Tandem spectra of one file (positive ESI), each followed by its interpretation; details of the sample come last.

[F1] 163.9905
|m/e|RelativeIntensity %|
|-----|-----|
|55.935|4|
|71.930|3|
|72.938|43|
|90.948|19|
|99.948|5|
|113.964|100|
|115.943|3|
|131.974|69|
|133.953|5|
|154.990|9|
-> Reads as inorganic or metal-containing ion. Elutes at 10.3 min.

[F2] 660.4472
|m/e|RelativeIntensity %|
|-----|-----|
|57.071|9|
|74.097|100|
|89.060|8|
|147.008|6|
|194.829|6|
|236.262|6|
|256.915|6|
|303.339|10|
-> Tentative composition C38H62NO8+. Elutes at 10.3 min.
Peak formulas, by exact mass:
- 57.071 C4H9+
- 74.097 C4H12N+

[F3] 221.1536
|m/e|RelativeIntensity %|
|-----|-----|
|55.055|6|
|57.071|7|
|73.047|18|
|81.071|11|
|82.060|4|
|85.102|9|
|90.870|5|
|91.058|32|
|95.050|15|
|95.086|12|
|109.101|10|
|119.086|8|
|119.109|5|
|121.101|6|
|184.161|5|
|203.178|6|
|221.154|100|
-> The ion is C14H21O2+. Elutes at 10.4 min.
Peak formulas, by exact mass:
- 55.055 C4H7+
- 57.071 C4H9+
- 81.071 C6H9+
- 85.102 C6H13+
- 95.050 C6H7O+
- 95.086 C7H11+
- 109.101 C8H13+
- 119.086 C9H11+
- 121.101 C9H13+
- 221.154 C14H21O2+ precursor

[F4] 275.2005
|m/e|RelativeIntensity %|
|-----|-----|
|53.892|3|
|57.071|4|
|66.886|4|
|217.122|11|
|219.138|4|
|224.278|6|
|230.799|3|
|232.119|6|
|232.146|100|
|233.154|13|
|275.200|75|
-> Tentative composition C18H27O2+. Elutes at 10.5 min.
Peak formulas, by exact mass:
- 57.071 C4H9+
- 217.122 C14H17O2+ (loss of C4H10)
- 232.146 C15H20O2+•
- 233.154 C15H21O2+ (loss of C3H6)
- 275.200 C18H27O2+ precursor

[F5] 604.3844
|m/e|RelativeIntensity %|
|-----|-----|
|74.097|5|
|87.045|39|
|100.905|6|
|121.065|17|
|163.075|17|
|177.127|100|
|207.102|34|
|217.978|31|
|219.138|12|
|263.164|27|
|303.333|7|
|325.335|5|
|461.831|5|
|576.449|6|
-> Likely Cc1cc(CCC(=O)OCCOCCOCCOC(=O)CCc2cc(C)c(O)c(C(C)(C)C)c2)cc(C(C)(C)C)c1O (C34H50O8, [M+NH4]+). Elutes at 10.6 min.
Chance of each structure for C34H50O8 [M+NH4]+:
- 0.82 Cc1cc(CCC(=O)OCCOCCOCCOC(=O)CCc2cc(C)c(O)c(C(C)(C)C)c2)cc(C(C)(C)C)c1O
- 0.18 not listed
Peak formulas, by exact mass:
- 87.045 C4H7O2+
- 121.065 C8H9O+
- 163.075 C10H11O2+
- 177.127 C12H17O+ from *Cc1cc(C)c(O)c(C(C)(C)C)c1
- 207.102 C12H15O3+
- 219.138 C14H19O2+ from *C(=O)CCc1cc(C)c(O)c(C(C)(C)C)c1
- 263.164 C16H23O3+ from *CCOC(=O)CCc1cc(C)c(O)c(C(C)(C)C)c1

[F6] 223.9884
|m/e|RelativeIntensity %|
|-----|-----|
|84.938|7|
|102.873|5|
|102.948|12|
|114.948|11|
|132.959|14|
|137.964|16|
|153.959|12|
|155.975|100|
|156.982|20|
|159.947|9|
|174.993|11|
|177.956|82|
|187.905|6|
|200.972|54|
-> Reads as inorganic or metal-containing ion. Elutes at 10.7 min.

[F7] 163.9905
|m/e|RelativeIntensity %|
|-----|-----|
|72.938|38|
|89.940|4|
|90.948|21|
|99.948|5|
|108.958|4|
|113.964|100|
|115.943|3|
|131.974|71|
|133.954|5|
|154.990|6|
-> Reads as inorganic or metal-containing ion. Elutes at 10.7 min.

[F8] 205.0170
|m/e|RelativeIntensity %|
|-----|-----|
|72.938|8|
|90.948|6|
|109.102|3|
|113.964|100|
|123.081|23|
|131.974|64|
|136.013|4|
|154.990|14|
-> Reads as inorganic or metal-containing ion. Elutes at 10.7 min.

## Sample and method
Acquired on: Q Exactive HF
Preparation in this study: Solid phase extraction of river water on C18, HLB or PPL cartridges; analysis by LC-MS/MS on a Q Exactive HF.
Sample: run type: pooled QC
Data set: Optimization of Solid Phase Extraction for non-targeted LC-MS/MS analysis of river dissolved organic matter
